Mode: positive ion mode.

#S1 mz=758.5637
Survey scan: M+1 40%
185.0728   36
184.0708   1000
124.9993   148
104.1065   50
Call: Fragments: 184.0708 C5H15NO4P+, 124.9993 C2H6O4P+. C42H81NO8P+; most likely C42H80NO8P as [M+H]+. No structure assigned. Likely class: Glycerophospholipids. (p = 0.99). Retention time: 11.7 min. Collision energy 58.

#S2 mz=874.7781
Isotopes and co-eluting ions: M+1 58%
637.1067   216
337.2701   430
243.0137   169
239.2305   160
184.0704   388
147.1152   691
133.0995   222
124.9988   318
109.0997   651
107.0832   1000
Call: Fragments with one fitting formula: 147.1152 C11H15+, 133.0995 C10H13+, 109.0997 C8H13+. Retention time: 12.0 min. Collision energy 68.

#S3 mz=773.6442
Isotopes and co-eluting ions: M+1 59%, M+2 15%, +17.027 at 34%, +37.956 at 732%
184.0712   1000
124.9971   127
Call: Fragment formulas: 184.0712 C5H15NO4P+, 124.9971 C4HN2O3+. C44H90N2O6P+; most likely C44H89N2O6P as [M+H]+. No structure assigned. Likely class: Sphingolipids. (p = 0.90). Retention time: 11.8 min. Collision energy 59.

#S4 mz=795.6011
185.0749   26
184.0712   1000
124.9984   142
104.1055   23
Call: Likely the lipid PC O-38:5 (C46H84NO7P, [M+H]+). The selected precursor is its M+1 isotope peak. (p = 0.90). Retention time: 11.3 min. Collision energy 61.

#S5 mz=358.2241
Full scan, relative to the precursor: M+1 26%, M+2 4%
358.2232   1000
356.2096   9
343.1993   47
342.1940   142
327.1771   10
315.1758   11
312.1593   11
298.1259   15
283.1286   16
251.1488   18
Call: [M]+ of C24H28N3; a weak lead is CNc1ccc(C(=C2C=CC(=[N+](C)C)C=C2)c2ccc(N(C)C)cc2)cc1 or something close to it. Likely class: Benzene and substituted derivatives. (p = 0.51). Retention time: 11.5 min. Collision energy 26.
Structure candidates for C24H28N3 [M]+, most likely first: CNc1ccc(C(=C2C=CC(=[N+](C)C)C=C2)c2ccc(N(C)C)cc2)cc1 0.36; not listed 0.64

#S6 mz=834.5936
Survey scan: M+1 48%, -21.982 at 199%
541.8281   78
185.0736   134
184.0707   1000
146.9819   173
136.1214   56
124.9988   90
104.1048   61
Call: Fragment formulas: 184.0707 C5H15NO4P+, 146.9819 C4H4O4P+, 124.9988 C2H6O4P+. Likely the lipid PC 40:6 (C48H84NO8P, [M+H]+). (p = 0.84). Retention time: 11.3 min. Collision energy 64.3.

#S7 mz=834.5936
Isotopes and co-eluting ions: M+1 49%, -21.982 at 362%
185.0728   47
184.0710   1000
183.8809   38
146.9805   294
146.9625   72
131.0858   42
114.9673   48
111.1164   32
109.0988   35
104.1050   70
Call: [M+H]+ of PC 40:6, C48H84NO8P. This scan alone may not settle the call. (p = 0.93). Retention time: 11.6 min. Collision energy 64.3.

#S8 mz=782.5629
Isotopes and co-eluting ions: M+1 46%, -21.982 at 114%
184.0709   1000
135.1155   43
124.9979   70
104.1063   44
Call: Assigned ions: 184.0709 C5H15NO4P+, 135.1155 C10H15+, 124.9979 C2H6O4P+, 104.1063 C5H14NO+. C44H81NO8P+; most likely C44H80NO8P as [M+H]+. No structure assigned. (p = 0.91). Retention time: 11.3 min. Collision energy 60.

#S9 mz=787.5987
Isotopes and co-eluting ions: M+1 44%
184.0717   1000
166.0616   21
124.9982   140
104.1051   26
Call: Composition C44H85NO8P+; not identified further. Likely class: Glycerophospholipids. The selected precursor is its M+1 isotope peak. (p = 0.98). Retention time: 11.5 min. Collision energy 61.

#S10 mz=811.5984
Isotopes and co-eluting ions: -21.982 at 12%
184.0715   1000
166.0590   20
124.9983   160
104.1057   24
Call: Likely the lipid PC 38:4 (C46H84NO8P, [M+H]+). The selected precursor is its M+1 isotope peak. (p = 0.84). Retention time: 11.5 min. Collision energy 62.

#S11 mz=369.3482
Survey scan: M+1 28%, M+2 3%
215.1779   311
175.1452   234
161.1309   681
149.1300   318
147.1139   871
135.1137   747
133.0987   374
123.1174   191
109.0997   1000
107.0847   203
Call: Fragment formulas: 161.1309 C12H17+, 149.1300 C11H17+, 133.0987 C10H13+, 109.0997 C8H13+. [M+H-2H2O]+ of C27H48O2; a weak lead is 5beta-cholestane-3alpha,7alpha-diol, CC(C)CCCC(C)C1CCC2C3C(O)CC4CC(O)CCC4(C)C3CCC12C or something close to it. Likely class: Steroids and steroid derivatives. (p = 0.51). Retention time: 11.8 min. Collision energy 27.
Structure candidates for C27H48O2 [M+H-2H2O]+, most likely first: 5-beta-cholestan-3-beta,6-beta-diol, CC(C)CCCC(C)C1CCC2C3CC(O)C4CC(O)CCC4(C)C3CCC12C 0.13; CC(C)CCCC(C)C1CCC2C3CCC4CC(O)CC(O)C4(C)C3CCC12C 0.06; 5beta-cholestane-3alpha,7alpha-diol, CC(C)CCCC(C)C1CCC2C3C(O)CC4CC(O)CCC4(C)C3CCC12C 0.05; 5alpha-Hydroxycholesterol, CC(C)CCCC(C)C1CCC2C3CCC4(O)CC(O)CCC4(C)C3CCC12C 0.05; not listed 0.71

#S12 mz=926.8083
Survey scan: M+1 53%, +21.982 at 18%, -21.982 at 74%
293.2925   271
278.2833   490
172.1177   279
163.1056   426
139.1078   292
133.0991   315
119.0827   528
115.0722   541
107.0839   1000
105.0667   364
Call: Peaks explained: 133.0991 C10H13+, 107.0839 C8H11+. C59H108NO6+; most likely C59H104O6 as [M+NH4]+. No structure assigned. Some main peaks are unassigned, so the spectrum may be mixed. Retention time: 11.8 min. Collision energy 72.

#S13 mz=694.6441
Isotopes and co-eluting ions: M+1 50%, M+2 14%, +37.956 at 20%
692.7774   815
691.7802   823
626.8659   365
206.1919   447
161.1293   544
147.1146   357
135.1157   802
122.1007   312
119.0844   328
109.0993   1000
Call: C47H84NO2+; most likely C47H80O2 as [M+NH4]+. No structure assigned. Some main peaks are unassigned, so the spectrum may be mixed. Retention time: 11.9 min. Collision energy 53.

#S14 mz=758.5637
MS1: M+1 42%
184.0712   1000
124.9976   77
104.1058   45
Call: Main product ions: 184.0712 C5H15NO4P+, 124.9976 C2H6O4P+, 104.1058 C5H14NO+. C42H81NO8P+; most likely C42H80NO8P as [M+H]+. No structure assigned. Likely class: Glycerophospholipids. (p = 0.99). Retention time: 11.5 min. Collision energy 58.

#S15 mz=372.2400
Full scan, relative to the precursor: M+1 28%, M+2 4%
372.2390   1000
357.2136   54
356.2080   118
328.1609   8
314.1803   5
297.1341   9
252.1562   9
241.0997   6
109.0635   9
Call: Main product ions: 356.2080 C24H26N3+, 241.0997 C19H13+. Tentatively Gentian violet cation, CN(C)c1ccc(C(=C2C=CC(=[N+](C)C)C=C2)c2ccc(N(C)C)cc2)cc1 (C25H30N3, [M]+). (p = 0.69). Retention time: 11.3 min. Collision energy 27.
Structure candidates, most likely first: Gentian violet cation, CN(C)c1ccc(C(=C2C=CC(=[N+](C)C)C=C2)c2ccc(N(C)C)cc2)cc1 as [M]+ 0.69; methylrosaniline, CN(C)c1ccc(C(O)(c2ccc(N(C)C)cc2)c2ccc(N(C)C)cc2)cc1 as [M+H-H2O]+ 0.03; not listed 0.28

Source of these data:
Sample origin: Homo sapiens
Acquired on: Agilent 6550 QTOF
Material: follicular fluid
Method: RPLC positive mode
Run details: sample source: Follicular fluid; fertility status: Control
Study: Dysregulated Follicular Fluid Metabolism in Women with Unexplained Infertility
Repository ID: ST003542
